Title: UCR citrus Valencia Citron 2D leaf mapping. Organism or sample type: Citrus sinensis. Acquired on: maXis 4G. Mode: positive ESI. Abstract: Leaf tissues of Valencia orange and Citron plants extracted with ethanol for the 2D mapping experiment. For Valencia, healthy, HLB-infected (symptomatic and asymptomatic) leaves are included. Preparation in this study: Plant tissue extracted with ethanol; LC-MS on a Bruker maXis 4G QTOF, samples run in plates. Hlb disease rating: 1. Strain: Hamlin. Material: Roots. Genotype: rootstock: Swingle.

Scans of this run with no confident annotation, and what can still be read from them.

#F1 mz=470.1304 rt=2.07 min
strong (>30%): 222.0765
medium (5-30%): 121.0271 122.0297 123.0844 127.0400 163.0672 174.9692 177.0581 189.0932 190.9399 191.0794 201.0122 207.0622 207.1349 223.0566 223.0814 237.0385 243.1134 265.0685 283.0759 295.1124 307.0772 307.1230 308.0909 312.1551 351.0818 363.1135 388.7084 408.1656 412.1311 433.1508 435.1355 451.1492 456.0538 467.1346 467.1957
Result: C20H24NO12+; most likely C20H23NO12 as [M+H]+. No structure assigned. This scan alone may not settle the call. (p = 0.74).
Peak formulas, by exact mass: 127.0400 = C6H7O3+ | 189.0932 = C12H13O2+ | 222.0765 = C11H12NO4+ | 237.0385 = C11H9O6+

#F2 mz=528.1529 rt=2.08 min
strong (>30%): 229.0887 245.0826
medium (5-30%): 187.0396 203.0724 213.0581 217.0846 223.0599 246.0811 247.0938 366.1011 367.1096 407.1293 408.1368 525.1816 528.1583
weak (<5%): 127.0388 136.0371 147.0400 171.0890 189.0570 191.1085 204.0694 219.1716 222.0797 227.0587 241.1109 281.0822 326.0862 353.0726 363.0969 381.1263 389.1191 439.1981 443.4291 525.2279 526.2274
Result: C23H30NO11S+; most likely C23H29NO11S as [M+H]+. No structure assigned. (p = 0.76).
Peak formulas, by exact mass: 127.0388 = C6H7O3+ | 187.0396 = C11H7O3+ | 191.1085 = C12H15O2+ | 203.0724 = C12H11O3+ | 204.0694 = C8H14NO3S+ | 213.0581 = C10H13O3S+ | 222.0797 = C8H16NO4S+ | 241.1109 = C9H21O5S+ | 245.0826 = C14H13O4+ | 281.0822 = C17H13O4+ | 353.0726 = C16H17O7S+ | 366.1011 = C17H20NO6S+ | 408.1368 = C16H26NO9S+ | 528.1583 = precursor
Candidates for C23H29NO11S [M+H]+, with the chance of each: CC1(C)Oc2ccc3ccc(=O)oc3c2C(SCC(N)C(=O)O)C1OC1OC(CO)C(O)C(O)C1O (in silico), p=0.20 | not listed, p=0.80

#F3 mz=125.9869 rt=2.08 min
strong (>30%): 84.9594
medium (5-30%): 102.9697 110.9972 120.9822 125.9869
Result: Reads as inorganic or metal-containing ion. (p = 0.80)

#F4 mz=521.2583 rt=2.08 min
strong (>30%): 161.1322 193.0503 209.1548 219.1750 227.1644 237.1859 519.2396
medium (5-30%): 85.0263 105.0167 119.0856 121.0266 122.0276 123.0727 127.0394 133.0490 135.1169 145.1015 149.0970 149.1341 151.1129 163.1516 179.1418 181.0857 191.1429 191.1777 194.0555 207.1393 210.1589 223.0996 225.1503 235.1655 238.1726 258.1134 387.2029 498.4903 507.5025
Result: Ion formula C24H41O12+; adduct and structure open. This scan alone may not settle the call. (p = 0.95).
Peak formulas, by exact mass: 119.0856 = C9H11+ | 127.0394 = C6H7O3+ | 133.0490 = C5H9O4+ | 135.1169 = C10H15+ | 145.1015 = C11H13+ | 149.0970 = C10H13O+ | 149.1341 = C11H17+ | 151.1129 = C10H15O+ | 161.1322 = C12H17+ | 181.0857 = C10H13O3+ | 191.1429 = C13H19O+ | 193.0503 = C10H9O4+ | 207.1393 = C13H19O2+ | 209.1548 = C13H21O2+ | 219.1750 = C15H23O+ | 225.1503 = C13H21O3+ | 227.1644 = C13H23O3+ | 237.1859 = C15H25O2+ | 387.2029 = C19H31O8+
Candidates for C24H40O12 [M+H]+, with the chance of each: CC1=CC(=O)CC(C)(C)C1(O)CCC(C)OC1OC(COC2OC(CO)C(O)C2O)C(O)C(O)C1O, p=0.13 | CC(C=CC1(O)C(C)CC(=O)CC1(C)C)OC1OC(COC2OCC(O)C(O)C2O)C(O)C(O)C1O, p=0.07 | not listed, p=0.80

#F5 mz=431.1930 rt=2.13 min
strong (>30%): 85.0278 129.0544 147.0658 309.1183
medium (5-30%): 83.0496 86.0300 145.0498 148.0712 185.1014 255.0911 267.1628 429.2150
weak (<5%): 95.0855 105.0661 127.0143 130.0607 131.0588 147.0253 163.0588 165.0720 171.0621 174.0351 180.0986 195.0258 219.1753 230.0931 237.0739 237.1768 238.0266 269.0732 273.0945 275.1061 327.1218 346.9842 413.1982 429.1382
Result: [M+H]+ of C20H30O10; a weak lead is 2-Phenylethyl D-rutinoside, CC1OC(OCC2OC(OCCc3ccccc3)C(O)C(O)C2O)C(O)C(O)C1O or something close to it. Likely class: Organooxygen compounds. (p = 0.70).
Peak formulas, by exact mass: 83.0496 = C5H7O+ | 85.0278 = C4H5O2+ | 129.0544 = C6H9O3+ | 145.0498 = C6H9O4+ | 147.0658 = C6H11O4+ | 309.1183 = C12H21O9+
Candidates for C20H30O10 [M+H]+, with the chance of each: 2-Phenylethyl D-rutinoside, CC1OC(OCC2OC(OCCc3ccccc3)C(O)C(O)C2O)C(O)C(O)C1O, p=0.18 | not listed, p=0.82

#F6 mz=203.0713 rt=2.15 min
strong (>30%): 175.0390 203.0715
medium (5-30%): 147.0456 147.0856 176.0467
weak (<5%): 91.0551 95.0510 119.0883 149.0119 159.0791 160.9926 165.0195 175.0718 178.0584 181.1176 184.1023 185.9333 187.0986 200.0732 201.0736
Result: C12H11O3+; most likely C12H10O3 as [M+H]+. No structure assigned. This scan alone may not settle the call. (p = 0.77).
Peak formulas, by exact mass: 91.0551 = C7H7+ | 95.0510 = C6H7O+ | 147.0456 = C9H7O2+ (C3H4O lost) | 175.0390 = C10H7O3+ (C2H4 lost) | 203.0715 = precursor

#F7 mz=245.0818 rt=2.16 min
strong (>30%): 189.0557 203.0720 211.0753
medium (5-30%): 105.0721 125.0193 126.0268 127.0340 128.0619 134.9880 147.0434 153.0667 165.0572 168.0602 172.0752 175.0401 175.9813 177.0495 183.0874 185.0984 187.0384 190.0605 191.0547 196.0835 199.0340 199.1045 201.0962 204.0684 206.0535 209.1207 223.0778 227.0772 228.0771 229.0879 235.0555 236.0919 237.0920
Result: Best ion formula, uncertain: C14H13O4+. (p = 0.87).
Peak formulas, by exact mass: 147.0434 = C9H7O2+ (C5H6O2 lost) | 175.0401 = C10H7O3+ (C4H6O lost) | 187.0384 = C11H7O3+ (C3H6O lost) | 189.0557 = C11H9O3+ (C3H4O lost) | 203.0720 = C12H11O3+ (C2H2O lost)
Candidates, with the chance of each: Khellactone, CC1(C)Oc2ccc3ccc(=O)oc3c2C(O)C1O as [M+H-H2O]+, p=0.25 | Suberenone, COc1cc2oc(=O)ccc2cc1C=CC(C)=O as [M+H]+, p=0.08 | (2-oxo-8-prop-2-enylchromen-7-yl) acetate, C=CCc1c(OC(C)=O)ccc2ccc(=O)oc12 as [M+H]+, p=0.05 | 7-methoxy-8-[(E)-3-oxobut-1-enyl]chromen-2-one, COc1ccc2ccc(=O)oc2c1C=CC(C)=O as [M+H]+, p=0.03 | not listed, p=0.59

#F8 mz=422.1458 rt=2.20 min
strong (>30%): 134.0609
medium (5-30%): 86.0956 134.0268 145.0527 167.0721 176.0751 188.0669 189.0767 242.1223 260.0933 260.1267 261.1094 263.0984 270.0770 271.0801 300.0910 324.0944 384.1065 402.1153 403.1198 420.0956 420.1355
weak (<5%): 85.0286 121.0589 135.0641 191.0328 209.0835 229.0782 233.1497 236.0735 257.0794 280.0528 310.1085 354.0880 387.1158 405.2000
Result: Neutral losses: C6H10O5 to 260.0933. By mass alone: 86.0956 C5H12N+. No formula scored well. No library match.

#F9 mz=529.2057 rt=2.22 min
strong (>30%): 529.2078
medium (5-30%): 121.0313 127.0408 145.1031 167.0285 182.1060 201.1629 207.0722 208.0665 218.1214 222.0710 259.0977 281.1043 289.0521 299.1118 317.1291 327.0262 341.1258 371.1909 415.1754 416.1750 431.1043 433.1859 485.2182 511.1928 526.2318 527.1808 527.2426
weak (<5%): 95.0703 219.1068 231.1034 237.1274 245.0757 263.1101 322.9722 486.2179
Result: Best ion formula, uncertain: C26H34NaO10+. This scan alone may not settle the call. (p = 0.80).
Peak formulas, by exact mass: 127.0408 = C6H7O3+ | 145.1031 = C11H13+ | 231.1034 = C14H15O3+ | 259.0977 = C15H15O4+ | 281.1043 = C14H17O6+ | 341.1258 = C16H21O8+ | 485.2182 = C25H34NaO8+ (CO2 lost) | 511.1928 = C26H32NaO9+ (H2O lost) | 529.2078 = precursor

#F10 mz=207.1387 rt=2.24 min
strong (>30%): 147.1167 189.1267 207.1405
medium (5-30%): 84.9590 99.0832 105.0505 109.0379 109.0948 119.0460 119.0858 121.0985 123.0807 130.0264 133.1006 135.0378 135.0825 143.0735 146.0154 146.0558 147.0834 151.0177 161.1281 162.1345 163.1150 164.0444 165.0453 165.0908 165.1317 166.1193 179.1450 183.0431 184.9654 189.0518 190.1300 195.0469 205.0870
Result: Best ion formula, uncertain: C13H19O2+.

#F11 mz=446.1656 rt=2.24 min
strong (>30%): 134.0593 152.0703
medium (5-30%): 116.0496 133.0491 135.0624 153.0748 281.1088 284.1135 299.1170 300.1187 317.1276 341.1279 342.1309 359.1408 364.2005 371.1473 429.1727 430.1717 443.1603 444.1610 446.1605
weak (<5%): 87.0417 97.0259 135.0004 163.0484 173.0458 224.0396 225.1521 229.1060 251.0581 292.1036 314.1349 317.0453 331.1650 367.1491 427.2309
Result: C19H28NO11+; most likely C19H27NO11 as [M+H]+. No structure assigned. (p = 0.85).
Peak formulas, by exact mass: 116.0496 = C8H6N+ | 133.0491 = C5H9O4+ | 134.0593 = C8H8NO+ | 152.0703 = C8H10NO2+ | 284.1135 = C13H18NO6+
Candidates for C19H27NO11 [M+H]+, with the chance of each: Lucuminamide, NC(=O)C(OC1OC(COC2OCC(O)C(O)C2O)C(O)C(O)C1O)c1ccccc1, p=0.32 | not listed, p=0.68

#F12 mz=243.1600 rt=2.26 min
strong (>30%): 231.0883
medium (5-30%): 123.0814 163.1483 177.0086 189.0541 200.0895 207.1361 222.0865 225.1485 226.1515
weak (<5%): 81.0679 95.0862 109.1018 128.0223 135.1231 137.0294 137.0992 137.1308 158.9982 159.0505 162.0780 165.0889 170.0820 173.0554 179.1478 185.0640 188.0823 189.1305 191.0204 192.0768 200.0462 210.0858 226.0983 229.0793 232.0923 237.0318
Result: Ion formula C13H23O4+; adduct and structure open. This scan alone may not settle the call. Some main peaks are unassigned, so the spectrum may be mixed.

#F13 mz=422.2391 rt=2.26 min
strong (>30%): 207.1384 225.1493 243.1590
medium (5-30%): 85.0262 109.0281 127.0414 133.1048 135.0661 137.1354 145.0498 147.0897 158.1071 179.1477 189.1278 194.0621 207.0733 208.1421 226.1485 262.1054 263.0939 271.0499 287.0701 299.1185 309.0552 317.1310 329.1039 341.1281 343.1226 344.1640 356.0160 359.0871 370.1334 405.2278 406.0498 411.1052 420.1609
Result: C19H36NO9+; most likely C19H32O9 as [M+NH4]+. No structure assigned. This scan alone may not settle the call. (p = 0.90).
Peak formulas, by exact mass: 109.0281 = C6H5O2+ | 135.0661 = C5H11O4+ | 145.0498 = C6H9O4+ | 189.1278 = C13H17O+ | 194.0621 = C13H8NO+ | 207.1384 = C13H19O2+ | 225.1493 = C13H21O3+ | 243.1590 = C13H23O4+

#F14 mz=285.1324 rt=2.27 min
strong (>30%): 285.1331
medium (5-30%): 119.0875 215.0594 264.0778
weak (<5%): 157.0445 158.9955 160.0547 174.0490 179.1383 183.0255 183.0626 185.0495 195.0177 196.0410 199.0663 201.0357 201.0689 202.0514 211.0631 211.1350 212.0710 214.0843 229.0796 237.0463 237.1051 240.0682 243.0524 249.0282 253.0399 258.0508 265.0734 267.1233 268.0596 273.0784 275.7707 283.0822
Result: Best ion formula, uncertain: C14H21O6+. Another ion of the same compound would help confirm this.

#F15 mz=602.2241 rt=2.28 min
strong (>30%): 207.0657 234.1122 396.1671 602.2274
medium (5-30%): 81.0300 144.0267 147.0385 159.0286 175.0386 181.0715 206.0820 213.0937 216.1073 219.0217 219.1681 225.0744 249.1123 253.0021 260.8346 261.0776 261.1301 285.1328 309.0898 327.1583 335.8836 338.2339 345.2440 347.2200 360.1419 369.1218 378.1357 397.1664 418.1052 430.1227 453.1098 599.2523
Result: Formula candidates: C27H40NO12S+ (92% of fragment height). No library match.
